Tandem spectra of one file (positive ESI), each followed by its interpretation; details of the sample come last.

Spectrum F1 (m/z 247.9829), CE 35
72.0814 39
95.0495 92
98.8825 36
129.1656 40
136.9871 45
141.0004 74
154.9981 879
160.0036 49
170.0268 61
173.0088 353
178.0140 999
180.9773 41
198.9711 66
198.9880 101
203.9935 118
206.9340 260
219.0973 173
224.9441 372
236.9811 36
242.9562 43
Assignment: Precursor loses CO2 to 203.9935. Fragments with one fitting formula: 173.0088 C6H5O6+. No formula scored well. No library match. Retention 23.3 min.

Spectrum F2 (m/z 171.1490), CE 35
55.0550 34
69.0515 20
69.9488 22
72.0451 413 C3H6NO+
72.9769 20
73.0113 27
83.0861 149 C6H11+
89.0714 623 C3H9N2O+
96.0529 25
100.1125 29
125.1074 931 C7H13N2+
130.9329 86
148.9432 149
166.9539 69
171.1491 999 C9H19N2O+ precursor
Assignment: Ion C9H19N2O+, likely [M+H]+ of C9H18N2O; structure open. This scan alone may not settle the call. Confidence 0.90. Retention 23.3 min.
Structure candidates for C9H18N2O [M+H]+, most likely first: 3-Cyclohexyl-1,1-dimethylurea, CN(C)C(=O)NC1CCCCC1: 0.14 | something else: 0.86

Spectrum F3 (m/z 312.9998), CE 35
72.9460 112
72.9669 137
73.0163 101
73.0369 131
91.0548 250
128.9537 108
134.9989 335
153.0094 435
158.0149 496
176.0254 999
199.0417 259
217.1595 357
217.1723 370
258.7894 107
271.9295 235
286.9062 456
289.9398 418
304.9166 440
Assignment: Likely inorganic or metal-containing ion. This scan alone may not settle the call. Confidence 0.78. Retention 23.4 min.

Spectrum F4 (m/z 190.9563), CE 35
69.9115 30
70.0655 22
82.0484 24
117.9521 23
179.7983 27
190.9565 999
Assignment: Likely inorganic or metal-containing ion. Confidence 0.65. Retention 23.3 min.

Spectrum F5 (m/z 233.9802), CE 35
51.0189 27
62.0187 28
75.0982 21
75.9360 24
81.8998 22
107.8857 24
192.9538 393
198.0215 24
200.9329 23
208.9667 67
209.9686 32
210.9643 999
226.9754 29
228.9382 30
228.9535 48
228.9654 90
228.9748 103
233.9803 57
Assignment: Likely inorganic or metal-containing ion. Confidence 0.80. Retention 23.3 min.

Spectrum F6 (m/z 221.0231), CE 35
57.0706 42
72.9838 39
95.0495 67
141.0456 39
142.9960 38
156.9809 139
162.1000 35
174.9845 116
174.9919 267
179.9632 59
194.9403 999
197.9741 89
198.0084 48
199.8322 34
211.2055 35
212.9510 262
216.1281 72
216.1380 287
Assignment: Likely inorganic or metal-containing ion. Confidence 0.80. Retention 23.2 min.

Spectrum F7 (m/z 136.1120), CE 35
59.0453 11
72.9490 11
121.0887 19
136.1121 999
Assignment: The ion is C9H14N+. Retention 23.4 min.

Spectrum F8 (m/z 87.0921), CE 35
53.0393 30
58.0659 29
70.0658 999 C4H8N+
87.0922 201 C4H11N2+ precursor
Assignment: Ion C4H11N2+, likely [M+H]+ of C4H10N2; structure open. Confidence 0.85. Retention 23.3 min.
Structure candidates for C4H10N2 [M+H]+, most likely first: 2-methylprop-1-ene-1,1-diamine, CC(C)=C(N)N: 0.11 | 1-imino-2-methylpropan-2-amine, CC(C)(N)C=N: 0.04 | but-3-ene-1,1-diamine, C=CCC(N)N: 0.04 | 2-(methylideneamino)propan-2-amine, C=NC(C)(C)N: 0.04 | pyrrolidin-3-amine, NC1CCNC1: 0.03 | something else: 0.74

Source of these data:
Instrument: Q Exactive
Preparation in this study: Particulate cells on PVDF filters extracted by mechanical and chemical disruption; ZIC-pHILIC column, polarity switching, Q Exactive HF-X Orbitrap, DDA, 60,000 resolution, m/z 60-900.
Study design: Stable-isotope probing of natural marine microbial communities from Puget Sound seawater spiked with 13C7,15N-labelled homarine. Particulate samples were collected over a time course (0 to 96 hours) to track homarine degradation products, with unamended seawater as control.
Sample metadata: treatment: 13C7,15N-labelled homarine; method: HILIC positive mode DDA; time: 48 hours; setting: Puget Sound seawater, 8 m depth, summer; latitude and longitude as deposited: 48.15 N, 123.01 W; dose: 90 nM; material: marine particulate matter on filter
Data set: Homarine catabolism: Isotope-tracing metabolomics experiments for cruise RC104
